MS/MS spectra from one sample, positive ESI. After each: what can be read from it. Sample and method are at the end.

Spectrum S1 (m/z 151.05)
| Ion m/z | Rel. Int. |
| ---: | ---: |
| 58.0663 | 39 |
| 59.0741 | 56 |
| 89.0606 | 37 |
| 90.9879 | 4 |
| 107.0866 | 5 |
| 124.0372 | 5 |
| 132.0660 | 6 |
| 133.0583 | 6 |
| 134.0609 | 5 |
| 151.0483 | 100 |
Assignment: No confident formula. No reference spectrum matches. Retention 12.1 min.

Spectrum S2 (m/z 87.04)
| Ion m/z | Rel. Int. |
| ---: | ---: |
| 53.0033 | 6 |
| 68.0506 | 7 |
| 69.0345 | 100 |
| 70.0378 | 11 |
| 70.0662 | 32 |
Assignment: No confident formula. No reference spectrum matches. Retention 12.1 min.

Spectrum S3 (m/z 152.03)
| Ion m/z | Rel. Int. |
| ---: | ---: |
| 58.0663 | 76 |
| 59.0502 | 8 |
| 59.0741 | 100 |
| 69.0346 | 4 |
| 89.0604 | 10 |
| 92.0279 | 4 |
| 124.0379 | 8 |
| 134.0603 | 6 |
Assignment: No confident formula. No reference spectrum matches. Retention 12.1 min.

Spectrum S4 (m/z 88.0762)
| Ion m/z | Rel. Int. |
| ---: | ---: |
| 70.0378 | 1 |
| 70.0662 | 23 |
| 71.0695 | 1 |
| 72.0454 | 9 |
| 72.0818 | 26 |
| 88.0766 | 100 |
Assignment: Fragments with one fitting formula: 72.0818 C4H10N+, 72.0454 C3H6NO+, 70.0662 C4H8N+. Commonly read as 70.0662 (proline immonium), though other structures fit. No confident formula. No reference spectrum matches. Retention 12.1 min.

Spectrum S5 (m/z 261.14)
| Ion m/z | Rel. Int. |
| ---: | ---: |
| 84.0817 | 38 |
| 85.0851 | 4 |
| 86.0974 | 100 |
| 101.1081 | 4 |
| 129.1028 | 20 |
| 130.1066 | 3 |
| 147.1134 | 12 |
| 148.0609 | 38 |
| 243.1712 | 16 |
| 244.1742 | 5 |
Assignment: Fragments with one fitting formula: 147.1134 C6H15N2O2+, 129.1028 C6H13N2O+, 86.0974 C5H12N+, 84.0817 C5H10N+. Commonly read as 86.0974 (leucine or isoleucine immonium), 84.0817 (lysine or pipecolate immonium), though other structures fit. No confident formula. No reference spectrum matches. Retention 12.1 min.

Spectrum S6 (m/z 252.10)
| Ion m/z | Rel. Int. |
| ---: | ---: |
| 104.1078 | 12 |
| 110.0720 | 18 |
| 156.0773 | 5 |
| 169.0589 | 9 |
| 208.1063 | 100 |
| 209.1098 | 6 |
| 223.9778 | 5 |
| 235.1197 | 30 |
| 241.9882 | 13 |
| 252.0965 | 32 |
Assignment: Fragments with one fitting formula: 156.0773 C6H10N3O2+, 104.1078 C5H14NO+. No confident formula. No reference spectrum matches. Retention 12.1 min.

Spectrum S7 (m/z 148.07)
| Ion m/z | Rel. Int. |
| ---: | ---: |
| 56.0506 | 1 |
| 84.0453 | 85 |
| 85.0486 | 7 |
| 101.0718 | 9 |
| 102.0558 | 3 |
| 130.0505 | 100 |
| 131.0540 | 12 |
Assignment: No confident formula. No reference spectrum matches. Retention 12.1 min.

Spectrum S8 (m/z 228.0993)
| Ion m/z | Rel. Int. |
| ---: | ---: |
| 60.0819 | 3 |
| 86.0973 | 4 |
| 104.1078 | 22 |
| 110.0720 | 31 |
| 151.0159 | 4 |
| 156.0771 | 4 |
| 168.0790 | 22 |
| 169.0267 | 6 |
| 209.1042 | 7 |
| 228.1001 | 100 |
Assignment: Fragments with one fitting formula: 156.0771 C6H10N3O2+, 104.1078 C5H14NO+, 86.0973 C5H12N+. Commonly read as 104.1078 (choline), though other structures fit. No confident formula. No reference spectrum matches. Retention 12.1 min.

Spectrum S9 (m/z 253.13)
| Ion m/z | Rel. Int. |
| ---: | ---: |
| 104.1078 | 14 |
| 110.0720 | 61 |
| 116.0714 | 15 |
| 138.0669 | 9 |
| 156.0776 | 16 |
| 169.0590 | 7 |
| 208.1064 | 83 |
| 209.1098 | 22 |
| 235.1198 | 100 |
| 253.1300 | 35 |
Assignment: Fragments with one fitting formula: 116.0714 C5H10NO2+, 104.1078 C5H14NO+. No confident formula. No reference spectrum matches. Retention 12.2 min.

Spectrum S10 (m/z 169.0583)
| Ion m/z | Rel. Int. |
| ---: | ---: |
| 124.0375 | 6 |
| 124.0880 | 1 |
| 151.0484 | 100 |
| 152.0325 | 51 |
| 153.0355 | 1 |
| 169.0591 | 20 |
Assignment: No confident formula. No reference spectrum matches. Retention 12.2 min.

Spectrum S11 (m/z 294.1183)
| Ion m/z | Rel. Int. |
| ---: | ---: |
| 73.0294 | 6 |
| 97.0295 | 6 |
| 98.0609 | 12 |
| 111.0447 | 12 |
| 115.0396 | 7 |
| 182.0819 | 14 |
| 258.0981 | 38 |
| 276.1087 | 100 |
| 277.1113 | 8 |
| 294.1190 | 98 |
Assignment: Fragments with one fitting formula: 115.0396 C5H7O3+, 111.0447 C6H7O2+, 98.0609 C5H8NO+, 97.0295 C5H5O2+, 73.0294 C3H5O2+. No confident formula. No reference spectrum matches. Retention 12.3 min.

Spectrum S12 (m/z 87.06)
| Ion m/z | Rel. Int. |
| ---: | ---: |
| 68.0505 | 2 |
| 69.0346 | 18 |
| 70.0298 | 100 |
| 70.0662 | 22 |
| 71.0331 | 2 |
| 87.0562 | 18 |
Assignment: No confident formula. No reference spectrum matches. Retention 12.4 min.

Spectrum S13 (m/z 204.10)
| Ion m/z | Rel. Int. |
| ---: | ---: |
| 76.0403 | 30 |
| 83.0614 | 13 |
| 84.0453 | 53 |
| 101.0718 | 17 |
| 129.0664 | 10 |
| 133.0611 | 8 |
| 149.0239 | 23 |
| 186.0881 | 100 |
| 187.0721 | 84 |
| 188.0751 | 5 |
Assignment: Fragments with one fitting formula: 129.0664 C5H9N2O2+, 101.0718 C4H9N2O+, 84.0453 C4H6NO+, 83.0614 C4H7N2+, 76.0403 C2H6NO2+. Commonly read as 84.0453 (glutamate or glutamine fragment), though other structures fit. No confident formula. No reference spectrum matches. Retention 12.5 min.

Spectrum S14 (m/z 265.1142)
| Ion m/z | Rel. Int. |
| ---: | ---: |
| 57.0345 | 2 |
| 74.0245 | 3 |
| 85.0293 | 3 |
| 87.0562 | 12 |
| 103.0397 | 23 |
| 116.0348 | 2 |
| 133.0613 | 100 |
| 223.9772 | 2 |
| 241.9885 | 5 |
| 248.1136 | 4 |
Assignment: The ion at 133.0613 would be the monomer if this is a proton-bound dimer. Fragments with one fitting formula: 87.0562 C3H7N2O+. No confident formula. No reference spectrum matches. Retention 12.5 min.

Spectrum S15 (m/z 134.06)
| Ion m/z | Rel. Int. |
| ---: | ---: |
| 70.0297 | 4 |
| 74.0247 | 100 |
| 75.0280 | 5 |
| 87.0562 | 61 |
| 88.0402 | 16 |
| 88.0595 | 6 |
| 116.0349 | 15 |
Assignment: No confident formula. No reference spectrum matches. Retention 12.5 min.

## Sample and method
Species: Avena barbata
Mass spectrometer: Q Exactive
Preparation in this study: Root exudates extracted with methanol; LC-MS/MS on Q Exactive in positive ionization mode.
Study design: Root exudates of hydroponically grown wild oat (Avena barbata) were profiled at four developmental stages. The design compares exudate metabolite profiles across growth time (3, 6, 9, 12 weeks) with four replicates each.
Material: root exudate
Time: 9 weeks
Method: positive mode, MS/MS, Q Exactive
Setting: hydroponic culture
Extract: methanol
Dataset: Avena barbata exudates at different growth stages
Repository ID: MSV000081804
